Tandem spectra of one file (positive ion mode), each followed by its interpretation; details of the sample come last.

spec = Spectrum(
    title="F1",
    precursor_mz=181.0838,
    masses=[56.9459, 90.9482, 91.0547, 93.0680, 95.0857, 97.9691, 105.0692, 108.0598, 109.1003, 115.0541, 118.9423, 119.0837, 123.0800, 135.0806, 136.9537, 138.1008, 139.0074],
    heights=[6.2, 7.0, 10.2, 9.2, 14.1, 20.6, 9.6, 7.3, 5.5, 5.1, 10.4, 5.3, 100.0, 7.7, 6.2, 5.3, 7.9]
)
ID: Fragments with one fitting formula: 105.0692 C8H9+, 95.0857 C7H11+. No confident formula. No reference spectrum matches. Eluted at 0.5 min.

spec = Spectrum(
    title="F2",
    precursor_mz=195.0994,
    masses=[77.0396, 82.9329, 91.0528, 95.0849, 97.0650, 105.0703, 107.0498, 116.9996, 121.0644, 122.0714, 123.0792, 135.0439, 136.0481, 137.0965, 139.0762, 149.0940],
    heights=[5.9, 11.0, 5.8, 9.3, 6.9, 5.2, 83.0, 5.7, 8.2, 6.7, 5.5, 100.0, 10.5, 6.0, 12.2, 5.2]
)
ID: Fragments with one fitting formula: 139.0762 C8H11O2+, 95.0849 C7H11+. No confident formula. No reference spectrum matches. Eluted at 0.6 min.

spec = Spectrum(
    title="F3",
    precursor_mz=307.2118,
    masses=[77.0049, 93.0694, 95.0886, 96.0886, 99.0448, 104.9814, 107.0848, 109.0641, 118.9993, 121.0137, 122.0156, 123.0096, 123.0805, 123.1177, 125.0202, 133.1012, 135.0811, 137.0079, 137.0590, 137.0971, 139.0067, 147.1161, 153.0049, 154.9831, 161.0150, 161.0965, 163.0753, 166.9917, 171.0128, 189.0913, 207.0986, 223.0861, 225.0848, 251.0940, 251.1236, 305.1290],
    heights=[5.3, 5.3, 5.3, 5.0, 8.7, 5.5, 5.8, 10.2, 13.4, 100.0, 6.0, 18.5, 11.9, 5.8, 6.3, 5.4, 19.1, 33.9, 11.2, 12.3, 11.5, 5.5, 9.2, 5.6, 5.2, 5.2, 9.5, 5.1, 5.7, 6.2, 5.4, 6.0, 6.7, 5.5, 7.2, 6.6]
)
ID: Fragments with one fitting formula: 147.1161 C11H15+, 135.0811 C9H11O+, 123.1177 C9H15+, 107.0848 C8H11+, 99.0448 C5H7O2+, 93.0694 C7H9+. No confident formula. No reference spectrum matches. Eluted at 3.6 min.

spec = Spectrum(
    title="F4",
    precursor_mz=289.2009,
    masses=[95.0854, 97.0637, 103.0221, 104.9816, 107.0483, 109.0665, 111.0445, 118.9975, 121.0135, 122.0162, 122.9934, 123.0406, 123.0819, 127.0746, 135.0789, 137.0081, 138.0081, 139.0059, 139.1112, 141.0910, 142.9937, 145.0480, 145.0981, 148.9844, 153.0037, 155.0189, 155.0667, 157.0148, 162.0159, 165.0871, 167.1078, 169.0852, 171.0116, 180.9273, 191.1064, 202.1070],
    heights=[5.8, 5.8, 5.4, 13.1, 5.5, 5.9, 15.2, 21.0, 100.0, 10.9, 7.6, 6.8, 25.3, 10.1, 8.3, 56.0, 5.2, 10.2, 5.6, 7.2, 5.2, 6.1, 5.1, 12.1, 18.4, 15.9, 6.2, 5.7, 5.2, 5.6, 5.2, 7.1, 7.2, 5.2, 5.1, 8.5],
    ann=["C7H11+", "C6H9O+", "", "C2HO5+", "C7H7O+", "", "C6H7O2+", "C3H3O5+", "C3H5O5+", "", "", "", "", "C7H11O2+", "", "", "", "", "C9H15O+", "C8H13O2+", "", "", "", "", "", "", "", "", "", "", "", "", "", "", "C12H15O2+ loss of C3H14O3", ""]
)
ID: Ion formula probably C15H29O5+. Eluted at 3.6 min.

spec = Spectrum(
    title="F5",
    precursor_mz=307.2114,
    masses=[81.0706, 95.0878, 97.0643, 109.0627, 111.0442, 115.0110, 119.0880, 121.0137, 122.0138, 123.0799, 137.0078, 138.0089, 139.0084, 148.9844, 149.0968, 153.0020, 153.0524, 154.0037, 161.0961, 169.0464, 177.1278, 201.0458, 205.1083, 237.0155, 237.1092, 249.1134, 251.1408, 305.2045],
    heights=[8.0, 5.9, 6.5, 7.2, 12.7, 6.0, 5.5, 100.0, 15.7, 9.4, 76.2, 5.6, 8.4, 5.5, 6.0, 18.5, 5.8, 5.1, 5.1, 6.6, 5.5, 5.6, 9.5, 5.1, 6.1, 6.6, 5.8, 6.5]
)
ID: Fragments with one fitting formula: 149.0968 C10H13O+, 81.0706 C6H9+. No confident formula. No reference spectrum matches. Eluted at 3.6 min.

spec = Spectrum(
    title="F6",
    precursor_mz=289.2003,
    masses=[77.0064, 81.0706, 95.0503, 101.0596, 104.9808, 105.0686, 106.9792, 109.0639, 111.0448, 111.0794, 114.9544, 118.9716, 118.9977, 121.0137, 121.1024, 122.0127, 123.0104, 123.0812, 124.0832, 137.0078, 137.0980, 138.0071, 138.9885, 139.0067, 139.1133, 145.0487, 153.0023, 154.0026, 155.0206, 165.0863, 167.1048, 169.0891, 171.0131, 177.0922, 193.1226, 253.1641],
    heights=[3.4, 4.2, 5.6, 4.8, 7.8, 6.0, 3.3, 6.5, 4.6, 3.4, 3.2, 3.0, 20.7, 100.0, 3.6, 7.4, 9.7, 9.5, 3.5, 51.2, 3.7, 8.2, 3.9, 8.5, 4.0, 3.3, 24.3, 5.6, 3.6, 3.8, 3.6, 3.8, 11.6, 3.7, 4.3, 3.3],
    ann=["", "C6H9+", "", "C5H9O2+", "C2HO5+", "C8H9+", "", "C7H9O+", "C6H7O2+", "", "", "", "C3H3O5+", "C3H5O5+", "", "", "", "", "", "", "", "", "", "", "", "", "", "", "", "", "", "", "", "", "C12H17O2+ loss of C3H12O3", ""]
)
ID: Ion formula probably C15H29O5+. The call may need more than this one scan. Eluted at 3.8 min.

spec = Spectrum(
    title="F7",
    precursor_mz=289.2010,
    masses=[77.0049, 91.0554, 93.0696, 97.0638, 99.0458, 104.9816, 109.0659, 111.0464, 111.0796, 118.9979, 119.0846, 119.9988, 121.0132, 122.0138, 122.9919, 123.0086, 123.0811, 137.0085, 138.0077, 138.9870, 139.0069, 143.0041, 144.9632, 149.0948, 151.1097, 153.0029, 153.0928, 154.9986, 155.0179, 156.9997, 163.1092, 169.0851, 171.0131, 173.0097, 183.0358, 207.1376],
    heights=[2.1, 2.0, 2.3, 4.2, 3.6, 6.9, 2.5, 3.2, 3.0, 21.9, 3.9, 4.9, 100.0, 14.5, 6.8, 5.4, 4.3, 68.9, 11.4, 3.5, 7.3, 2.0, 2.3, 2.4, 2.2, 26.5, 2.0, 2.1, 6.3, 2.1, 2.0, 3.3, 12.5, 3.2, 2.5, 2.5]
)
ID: Ion formula probably C15H29O5+. The call may need more than this one scan. Eluted at 4.1 min.

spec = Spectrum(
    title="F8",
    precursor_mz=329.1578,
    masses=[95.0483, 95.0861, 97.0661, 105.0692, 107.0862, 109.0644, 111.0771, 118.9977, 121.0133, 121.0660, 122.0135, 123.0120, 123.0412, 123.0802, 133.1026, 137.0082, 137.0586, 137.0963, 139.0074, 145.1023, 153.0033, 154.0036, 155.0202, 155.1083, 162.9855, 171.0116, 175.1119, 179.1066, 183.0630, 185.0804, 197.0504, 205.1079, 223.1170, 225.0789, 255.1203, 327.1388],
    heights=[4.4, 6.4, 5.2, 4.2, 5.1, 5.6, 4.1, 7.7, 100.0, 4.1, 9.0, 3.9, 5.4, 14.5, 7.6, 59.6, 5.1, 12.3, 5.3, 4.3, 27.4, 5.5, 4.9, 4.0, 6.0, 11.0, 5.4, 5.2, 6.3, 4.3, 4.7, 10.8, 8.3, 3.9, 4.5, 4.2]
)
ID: Fragments with one fitting formula: 107.0862 C8H11+, 95.0861 C7H11+. Candidate ion formulas, none certain: C14H26NaO7+ (score 0.10, explains 81%). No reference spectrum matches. Eluted at 4.3 min.

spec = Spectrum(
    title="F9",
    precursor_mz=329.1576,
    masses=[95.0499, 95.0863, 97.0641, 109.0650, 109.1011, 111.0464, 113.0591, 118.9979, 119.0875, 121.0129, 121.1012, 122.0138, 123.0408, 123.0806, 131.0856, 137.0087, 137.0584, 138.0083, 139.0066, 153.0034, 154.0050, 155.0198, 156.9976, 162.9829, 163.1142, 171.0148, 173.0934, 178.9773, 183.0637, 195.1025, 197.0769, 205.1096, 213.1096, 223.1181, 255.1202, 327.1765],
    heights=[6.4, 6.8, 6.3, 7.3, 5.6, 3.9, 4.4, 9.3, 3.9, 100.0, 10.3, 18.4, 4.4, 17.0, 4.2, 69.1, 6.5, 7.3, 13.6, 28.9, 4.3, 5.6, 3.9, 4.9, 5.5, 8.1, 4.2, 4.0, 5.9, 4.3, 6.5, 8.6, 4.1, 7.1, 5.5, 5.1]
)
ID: Fragments with one fitting formula: 109.1011 C8H13+, 95.0863 C7H11+, 95.0499 C6H7O+. Candidate ion formulas, none certain: C14H26NaO7+ (score 0.11, explains 87%). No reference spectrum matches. Eluted at 4.4 min.

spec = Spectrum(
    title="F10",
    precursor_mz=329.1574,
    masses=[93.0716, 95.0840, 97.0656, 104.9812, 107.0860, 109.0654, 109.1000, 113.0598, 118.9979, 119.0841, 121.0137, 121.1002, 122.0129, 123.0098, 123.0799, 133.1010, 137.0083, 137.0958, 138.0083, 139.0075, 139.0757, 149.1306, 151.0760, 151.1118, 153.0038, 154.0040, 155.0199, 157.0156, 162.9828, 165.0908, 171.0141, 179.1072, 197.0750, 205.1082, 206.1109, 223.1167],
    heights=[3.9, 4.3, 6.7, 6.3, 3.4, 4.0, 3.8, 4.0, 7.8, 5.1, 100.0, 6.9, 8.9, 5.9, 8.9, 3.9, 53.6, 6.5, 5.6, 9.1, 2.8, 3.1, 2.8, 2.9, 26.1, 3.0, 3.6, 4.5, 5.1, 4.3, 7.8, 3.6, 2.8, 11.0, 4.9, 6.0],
    ann=["", "", "C6H9O+", "C2HO5+", "", "", "", "C6H9O2+", "C3H3O5+", "", "C3H5O5+", "", "", "", "", "", "C3H5O6+", "", "", "", "", "", "", "", "C3H5O7+", "", "", "", "", "C10H13O2+", "", "", "", "C9H17O5+", "", "C9H19O6+"]
)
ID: Ion formula probably C14H26NaO7+. The call may need more than this one scan. Eluted at 4.5 min.

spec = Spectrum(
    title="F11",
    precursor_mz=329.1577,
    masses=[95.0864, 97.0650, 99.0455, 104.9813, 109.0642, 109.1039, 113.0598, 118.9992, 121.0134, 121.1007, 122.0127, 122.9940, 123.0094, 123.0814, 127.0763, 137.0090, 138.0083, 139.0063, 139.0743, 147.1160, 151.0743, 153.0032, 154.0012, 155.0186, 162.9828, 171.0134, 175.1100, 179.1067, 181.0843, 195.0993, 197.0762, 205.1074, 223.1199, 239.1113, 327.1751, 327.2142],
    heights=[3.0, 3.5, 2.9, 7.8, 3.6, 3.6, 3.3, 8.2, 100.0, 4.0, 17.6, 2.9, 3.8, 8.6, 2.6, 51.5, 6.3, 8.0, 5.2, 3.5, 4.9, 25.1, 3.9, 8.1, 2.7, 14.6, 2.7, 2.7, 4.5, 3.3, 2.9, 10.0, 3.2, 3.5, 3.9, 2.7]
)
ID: Candidate ion formulas, none certain: C14H26NaO7+ (score 0.12, explains 74%). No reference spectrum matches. Eluted at 4.6 min.

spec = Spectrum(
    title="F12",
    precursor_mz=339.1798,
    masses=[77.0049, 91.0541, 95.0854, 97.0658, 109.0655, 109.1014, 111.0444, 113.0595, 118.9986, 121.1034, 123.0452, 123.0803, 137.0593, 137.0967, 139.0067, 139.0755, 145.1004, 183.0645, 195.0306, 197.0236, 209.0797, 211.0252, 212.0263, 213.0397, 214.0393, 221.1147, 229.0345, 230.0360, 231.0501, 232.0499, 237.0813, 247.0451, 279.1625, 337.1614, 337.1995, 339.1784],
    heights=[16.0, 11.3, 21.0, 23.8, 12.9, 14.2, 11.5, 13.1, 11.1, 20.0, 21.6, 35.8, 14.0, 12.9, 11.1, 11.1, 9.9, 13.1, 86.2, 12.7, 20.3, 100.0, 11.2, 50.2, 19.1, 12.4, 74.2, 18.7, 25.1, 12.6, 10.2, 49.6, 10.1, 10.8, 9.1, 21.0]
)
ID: Fragments with one fitting formula: 111.0444 C6H7O2+, 109.1014 C8H13+, 109.0655 C7H9O+, 97.0658 C6H9O+, 95.0854 C7H11+, 91.0541 C7H7+. No confident formula. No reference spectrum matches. Eluted at 4.7 min.

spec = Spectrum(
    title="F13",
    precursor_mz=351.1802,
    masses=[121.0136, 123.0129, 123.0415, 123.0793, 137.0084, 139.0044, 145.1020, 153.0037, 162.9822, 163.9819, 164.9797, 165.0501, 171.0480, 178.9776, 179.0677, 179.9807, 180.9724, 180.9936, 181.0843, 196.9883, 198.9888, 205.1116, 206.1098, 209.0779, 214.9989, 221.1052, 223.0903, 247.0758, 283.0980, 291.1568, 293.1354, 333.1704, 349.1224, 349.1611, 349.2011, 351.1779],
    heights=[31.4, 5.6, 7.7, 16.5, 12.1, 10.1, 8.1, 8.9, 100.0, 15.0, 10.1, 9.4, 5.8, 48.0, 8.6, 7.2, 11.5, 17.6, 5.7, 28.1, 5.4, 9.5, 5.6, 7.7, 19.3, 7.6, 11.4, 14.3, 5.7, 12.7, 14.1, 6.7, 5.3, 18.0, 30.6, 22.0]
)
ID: Ion formula probably C17H28NaO6+. The call may need more than this one scan. Much of the strong signal is not assigned to this ion. Eluted at 4.7 min.

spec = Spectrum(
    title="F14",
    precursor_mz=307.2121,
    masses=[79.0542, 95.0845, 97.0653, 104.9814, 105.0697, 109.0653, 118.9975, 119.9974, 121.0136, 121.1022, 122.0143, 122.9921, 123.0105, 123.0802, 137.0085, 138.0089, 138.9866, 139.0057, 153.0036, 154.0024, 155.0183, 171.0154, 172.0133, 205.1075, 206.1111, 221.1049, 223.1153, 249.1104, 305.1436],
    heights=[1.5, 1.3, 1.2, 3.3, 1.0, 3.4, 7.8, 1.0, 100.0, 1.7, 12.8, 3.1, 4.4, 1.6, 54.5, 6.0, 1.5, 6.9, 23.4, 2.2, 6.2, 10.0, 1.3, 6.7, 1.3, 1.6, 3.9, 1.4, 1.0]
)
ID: Candidate ion formulas, none certain: C16H27N4O2+ (score 0.09, explains 53%). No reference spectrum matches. Eluted at 4.7 min.

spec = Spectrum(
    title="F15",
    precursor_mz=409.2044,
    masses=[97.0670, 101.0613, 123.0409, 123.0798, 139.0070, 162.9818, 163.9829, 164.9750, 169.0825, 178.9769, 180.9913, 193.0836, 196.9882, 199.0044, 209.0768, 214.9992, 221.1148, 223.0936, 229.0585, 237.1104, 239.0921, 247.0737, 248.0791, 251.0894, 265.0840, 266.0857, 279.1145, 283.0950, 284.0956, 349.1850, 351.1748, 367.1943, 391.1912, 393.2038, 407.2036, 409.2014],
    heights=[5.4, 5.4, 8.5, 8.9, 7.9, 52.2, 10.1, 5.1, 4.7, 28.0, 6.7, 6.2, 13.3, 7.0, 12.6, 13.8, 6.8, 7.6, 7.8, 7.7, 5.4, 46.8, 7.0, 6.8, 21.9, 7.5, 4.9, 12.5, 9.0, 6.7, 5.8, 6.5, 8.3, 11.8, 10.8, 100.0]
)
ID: Precursor loses C2H2O to 367.1943, C2H4O2 to 349.1850. No confident formula. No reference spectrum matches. Eluted at 4.9 min.

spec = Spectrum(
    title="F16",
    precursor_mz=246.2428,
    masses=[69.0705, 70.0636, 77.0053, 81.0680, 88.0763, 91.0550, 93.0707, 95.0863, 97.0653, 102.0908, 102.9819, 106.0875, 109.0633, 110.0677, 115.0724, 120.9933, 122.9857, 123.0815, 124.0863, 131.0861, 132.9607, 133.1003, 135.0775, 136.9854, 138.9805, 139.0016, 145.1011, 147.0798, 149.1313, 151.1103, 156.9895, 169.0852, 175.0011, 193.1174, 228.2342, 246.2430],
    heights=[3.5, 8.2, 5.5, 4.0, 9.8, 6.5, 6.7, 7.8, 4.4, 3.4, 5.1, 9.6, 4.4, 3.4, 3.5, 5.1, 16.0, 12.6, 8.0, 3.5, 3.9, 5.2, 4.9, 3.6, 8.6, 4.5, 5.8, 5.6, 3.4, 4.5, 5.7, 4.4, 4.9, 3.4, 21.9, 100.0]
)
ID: Ion formula probably C14H32NO2+. Eluted at 5.1 min.

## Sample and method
Instrument: maXis
Run type: blank
Method: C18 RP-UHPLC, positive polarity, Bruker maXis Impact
Title: CIAO C18-LC-MS/MS Positive Polarity
